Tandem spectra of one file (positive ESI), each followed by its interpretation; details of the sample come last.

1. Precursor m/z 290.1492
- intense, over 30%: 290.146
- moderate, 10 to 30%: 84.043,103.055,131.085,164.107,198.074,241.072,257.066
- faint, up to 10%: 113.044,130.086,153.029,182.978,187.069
Fragments with one fitting formula: 164.107 C10H14NO+, 131.085 C10H11+, 130.086 C6H12NO2+. It comes off at 2.0 min.

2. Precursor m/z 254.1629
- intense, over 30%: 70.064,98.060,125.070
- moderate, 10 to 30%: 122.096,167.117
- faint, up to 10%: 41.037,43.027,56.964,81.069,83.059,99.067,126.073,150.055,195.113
[M+H]+ of C11H19N5O2; a weak lead is Verpacamide A, NC(N)=NCCCC1NC(=O)C2CCCN2C1=O or something close to it. It comes off at 1.3 min.
Structure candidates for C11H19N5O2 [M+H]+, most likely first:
Verpacamide A, NC(N)=NCCCC1NC(=O)C2CCCN2C1=O: 66%
none of these: 34%
Fragment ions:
167.117 C9H15N2O+ (loss of C2H5N3O)
125.070 C6H9N2O+
122.096 C8H12N+
98.060 C5H8NO+
81.069 C6H9+
70.064 C4H8N+

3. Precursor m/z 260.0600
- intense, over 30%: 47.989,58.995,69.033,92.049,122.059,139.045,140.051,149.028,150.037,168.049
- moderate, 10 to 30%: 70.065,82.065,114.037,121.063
Tentative composition C10H14NO5S+. A better scan would help confirm this. It comes off at 1.4 min.
Fragment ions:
149.028 C8H7NS+•
122.059 C7H8NO+
121.063 C8H9O+
114.037 C5H8NS+
92.049 C6H6N+
82.065 C5H8N+
70.065 C4H8N+
69.033 C4H5O+
58.995 C2H3S+

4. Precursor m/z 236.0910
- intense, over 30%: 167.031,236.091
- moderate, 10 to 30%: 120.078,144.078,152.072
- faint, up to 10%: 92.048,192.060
Tentative composition C10H15NNaO4+. A better scan would help confirm this. It comes off at 2.4 min.
Fragment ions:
167.031 C6H8NaO4+ (loss of C4H7N)
120.078 C6H11NNa+

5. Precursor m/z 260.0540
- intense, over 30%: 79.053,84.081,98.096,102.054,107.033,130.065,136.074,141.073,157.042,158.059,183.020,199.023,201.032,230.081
Tentative composition C6H15NO8P+. A better scan would help confirm this. Much of the strong signal is not assigned to this ion. It comes off at 2.2 min.

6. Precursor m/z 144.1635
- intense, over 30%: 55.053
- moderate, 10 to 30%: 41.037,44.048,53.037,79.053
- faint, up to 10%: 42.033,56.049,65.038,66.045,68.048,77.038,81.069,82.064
Not annotated. It comes off at 1.4 min.

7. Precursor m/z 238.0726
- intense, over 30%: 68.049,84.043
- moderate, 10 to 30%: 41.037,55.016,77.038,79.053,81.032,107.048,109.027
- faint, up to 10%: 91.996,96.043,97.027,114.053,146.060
Tentatively O=C(CN1C(=O)CCC1C(=O)O)c1ccco1 (C11H11NO5, [M+H]+). A better scan would help confirm this. It comes off at 2.2 min.
Structure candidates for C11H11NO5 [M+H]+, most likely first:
O=C(CN1C(=O)CCC1C(=O)O)c1ccco1: 64%
none of these: 36%
Fragment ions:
146.060 C9H8NO+ (loss of C2H4O4)
114.053 C5H8NO2+
109.027 C6H5O2+
107.048 C7H7O+
96.043 C5H6NO+
91.996 CH2NO4+
84.043 C4H6NO+
81.032 C5H5O+
79.053 C6H7+
77.038 C6H5+
68.049 C4H6N+
55.016 C3H3O+
41.037 C3H5+

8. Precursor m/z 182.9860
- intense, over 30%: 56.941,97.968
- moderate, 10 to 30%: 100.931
Reads as iron adduct ion (FeC5H7N2O2+). It comes off at 0.9 min.

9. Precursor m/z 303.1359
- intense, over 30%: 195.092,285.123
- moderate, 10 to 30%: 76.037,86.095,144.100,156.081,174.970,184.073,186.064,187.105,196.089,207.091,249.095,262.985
Fragments with one fitting formula: 86.095 C5H12N+. It comes off at 2.5 min.

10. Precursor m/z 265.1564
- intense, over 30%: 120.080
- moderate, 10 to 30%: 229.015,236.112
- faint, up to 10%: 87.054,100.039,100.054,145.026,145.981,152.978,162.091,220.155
Tentative composition C14H21N2O3+. It comes off at 2.1 min.
Fragment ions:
162.091 C10H12NO+
120.080 C8H10N+
100.039 C4H6NO2+
87.054 C3H7N2O+

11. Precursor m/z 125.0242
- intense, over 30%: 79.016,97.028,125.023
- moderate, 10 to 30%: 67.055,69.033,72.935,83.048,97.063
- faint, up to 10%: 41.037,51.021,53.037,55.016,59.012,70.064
C6H5O3+; most likely C6H4O3 as [M+H]+. No structure assigned. It comes off at 1.5 min.
Structure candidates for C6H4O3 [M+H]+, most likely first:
2,5-Furandicarboxaldehyde, O=Cc1ccc(C=O)o1: 12%
6-oxopyran-3-carbaldehyde, O=Cc1ccc(=O)oc1: 4%
2-(5-oxofuran-2-ylidene)acetaldehyde, O=CC=C1C=CC(=O)O1: 4%
7,8-dioxabicyclo[4.2.0]octa-1,3,5-trien-2-ol, Oc1cccc2ooc12: 3%
none of these: 77%
Fragment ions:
125.023 C6H5O3+ (precursor)
97.028 C5H5O2+ (loss of CO)
79.016 C5H3O+ (loss of CH2O2)
69.033 C4H5O+ (loss of C2O2)
59.012 C2H3O2+ (loss of C4H2O)
53.037 C4H5+ (loss of C2O3)
41.037 C3H5+ (loss of C3O3)

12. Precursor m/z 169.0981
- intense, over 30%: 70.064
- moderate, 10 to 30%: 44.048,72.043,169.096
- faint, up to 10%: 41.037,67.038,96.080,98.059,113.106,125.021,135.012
Tentatively Cyclo(-Ala-Pro), CC1N=C(O)C2CCCN2C1=O (C8H12N2O2, [M+H]+). Likely class: Carboxylic acids and derivatives. It comes off at 1.6 min.
Structure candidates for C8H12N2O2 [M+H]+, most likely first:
Cyclo(-Ala-Pro), CC1N=C(O)C2CCCN2C1=O: 66%
none of these: 34%
Fragment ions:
169.096 C8H13N2O2+ (precursor)
113.106 C6H13N2+ (loss of C2O2)
98.059 C5H8NO+ (loss of C3H5NO)
96.080 C6H10N+ (loss of C2H3NO2)
72.043 C3H6NO+ (loss of C5H7NO)
70.064 C4H8N+ (loss of C4H5NO2)
44.048 C2H6N+

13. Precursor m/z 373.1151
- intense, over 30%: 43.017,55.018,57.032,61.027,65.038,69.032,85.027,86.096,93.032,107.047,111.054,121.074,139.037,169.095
Fragments with one fitting formula: 111.054 C5H7N2O+, 86.096 C5H12N+, 85.027 C4H5O2+, 65.038 C5H5+, 57.032 C3H5O+, 55.018 C3H3O+. It comes off at 1.9 min.

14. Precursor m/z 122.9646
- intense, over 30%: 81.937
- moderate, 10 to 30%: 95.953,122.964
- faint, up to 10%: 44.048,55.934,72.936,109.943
Likely inorganic or metal-containing ion. It comes off at 0.9 min.

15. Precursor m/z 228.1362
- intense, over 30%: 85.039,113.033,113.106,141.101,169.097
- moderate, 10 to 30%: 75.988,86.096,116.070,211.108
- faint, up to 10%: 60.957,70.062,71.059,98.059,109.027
C10H18N3O3+; most likely C10H17N3O3 as [M+H]+. No structure assigned. Likely class: Carboxylic acids and derivatives. It comes off at 1.8 min.
Structure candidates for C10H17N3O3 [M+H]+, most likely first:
Cordycedipeptide A, CCC(C)C1NC(=O)C(CC(N)=O)NC1=O: 39%
CC(C)CC1NC(=O)C(CC(N)=O)NC1=O: 20%
none of these: 41%
Fragment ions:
169.097 C8H13N2O2+ (loss of C2H5NO)
141.101 C7H13N2O+ (loss of C3H5NO2)
116.070 C5H10NO2+
113.106 C6H13N2+
113.033 C4H5N2O2+
109.027 C6H5O2+
98.059 C5H8NO+
86.096 C5H12N+
85.039 C3H5N2O+
71.059 C3H7N2+

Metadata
Species: Aspergillus christenseniae
MS platform: 6545 Q-TOF LC/MS
Medium: malt extract autolysate agar (Oxoid)
Strain: IBT 22043
Setting: agar plate screening
Title: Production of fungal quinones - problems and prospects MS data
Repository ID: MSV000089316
